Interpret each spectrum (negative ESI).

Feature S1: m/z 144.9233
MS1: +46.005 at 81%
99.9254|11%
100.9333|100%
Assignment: Reads as inorganic or metal-containing ion. It comes off at 537 s. Collision energy 35.

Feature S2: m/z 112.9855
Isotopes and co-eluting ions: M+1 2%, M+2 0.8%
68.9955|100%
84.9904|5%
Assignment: Likely Trifluoroacetic acid, O=C(O)C(F)(F)F (C2HF3O2, [M-H]-). Likely class: Carboxylic acids and derivatives. It comes off at 538 s. Collision energy 35.
Structure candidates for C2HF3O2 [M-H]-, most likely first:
- Trifluoroacetic acid, O=C(O)C(F)(F)F, p=81%
- something else, p=19%
Assigned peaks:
- 68.9955: CF3- (loss of CO2)
- 84.9904: CF3O- (loss of CO)

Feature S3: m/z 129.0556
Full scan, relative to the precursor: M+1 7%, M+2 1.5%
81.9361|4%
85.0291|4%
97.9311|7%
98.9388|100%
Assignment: Best ion formula, uncertain: C6H9O3-. This scan alone may not settle the call. Much of the strong signal is not assigned to this ion. It comes off at 538 s. Collision energy 35.

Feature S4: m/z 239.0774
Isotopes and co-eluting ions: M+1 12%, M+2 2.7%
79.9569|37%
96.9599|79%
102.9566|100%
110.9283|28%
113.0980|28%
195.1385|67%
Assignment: Composition C8H15O8-; not identified further. This scan alone may not settle the call. Much of the strong signal is not assigned to this ion. It comes off at 537 s. Collision energy 35.

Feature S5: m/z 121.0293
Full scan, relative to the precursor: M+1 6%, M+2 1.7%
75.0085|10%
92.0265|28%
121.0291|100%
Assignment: [M-H]- of C7H6O2; a weak lead is 4-hydroxybenzaldehyde, O=Cc1ccc(O)cc1 or something close to it. Likely class: Organooxygen compounds. It comes off at 537 s. Collision energy 35.
Structure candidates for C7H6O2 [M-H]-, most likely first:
- 4-hydroxybenzaldehyde, O=Cc1ccc(O)cc1, p=37%
- 3-Hydroxybenzaldehyde, O=Cc1cccc(O)c1, p=18%
- something else, p=45%
Assigned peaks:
- 92.0265: C6H4O-•
- 121.0291: precursor

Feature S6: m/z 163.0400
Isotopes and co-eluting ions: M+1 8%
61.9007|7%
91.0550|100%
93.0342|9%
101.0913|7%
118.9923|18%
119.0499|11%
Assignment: Likely Phenylpyruvic acid, O=C(O)C(=O)Cc1ccccc1 (C9H8O3, [M-H]-). Likely class: Benzene and substituted derivatives. It comes off at 537 s. Collision energy 35.
Structure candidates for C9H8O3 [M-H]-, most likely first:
- Phenylpyruvic acid, O=C(O)C(=O)Cc1ccccc1, p=87%
- something else, p=13%
Assigned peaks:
- 91.0550: C7H7- from *Cc1ccccc1
- 93.0342: C6H5O- (loss of C3H2O2)
- 119.0499: C8H7O- (loss of CO2)

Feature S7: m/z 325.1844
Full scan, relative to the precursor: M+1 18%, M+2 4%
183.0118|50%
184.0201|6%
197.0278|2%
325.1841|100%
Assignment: [M-H]- of C18H30O3S; a weak lead is 4-dodecan-6-ylbenzenesulfonic acid, CCCCCCC(CCCCC)c1ccc(S(=O)(=O)O)cc1 or something close to it. Likely class: Benzene and substituted derivatives. It comes off at 538 s. Collision energy 35.
Structure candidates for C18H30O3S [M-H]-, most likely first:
- 4-dodecan-3-ylbenzenesulfonic acid, CCCCCCCCCC(CC)c1ccc(S(=O)(=O)O)cc1, p=30%
- 4-dodecan-2-ylbenzenesulfonic acid, CCCCCCCCCCC(C)c1ccc(S(=O)(=O)O)cc1, p=9%
- 4-dodecan-6-ylbenzenesulfonic acid, CCCCCCC(CCCCC)c1ccc(S(=O)(=O)O)cc1, p=3%
- 4-(4,6,8-trimethylnonan-3-yl)benzenesulfonic acid, CCC(c1ccc(S(=O)(=O)O)cc1)C(C)CC(C)CC(C)C, p=3%
- something else, p=55%
Assigned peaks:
- 183.0118: C8H7O3S-
- 184.0201: C8H8O3S-•
- 197.0278: C9H9O3S-
- 325.1841: precursor

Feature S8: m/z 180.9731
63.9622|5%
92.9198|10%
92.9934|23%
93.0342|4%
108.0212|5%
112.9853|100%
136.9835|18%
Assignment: Likely Trifluoroacetic acid, O=C(O)C(F)(F)F (C2HF3O2, [M-H+HCOONa]-). This ion alone may not settle the call. The spectrum may be mixed. It comes off at 538 s. Collision energy 35.
Assigned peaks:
- 112.9853: C2F3O2- (loss of CHNaO2)
- 136.9835: C2HF3NaO2- (loss of CO2)

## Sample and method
Organism or sample type: Homo sapiens
MS platform: Thermo Fusion Tribrid Orbitrap
Material: colon biopsy
Treatment: before FMT-AID
Clinical group: ulcerative colitis
Sample: sample source: Biopsy; chromatography: Reversed phase; ACQUITY UPLC CSH C18 (100 x 1 mm, 1.7 um); factor: Pre-FMT
Data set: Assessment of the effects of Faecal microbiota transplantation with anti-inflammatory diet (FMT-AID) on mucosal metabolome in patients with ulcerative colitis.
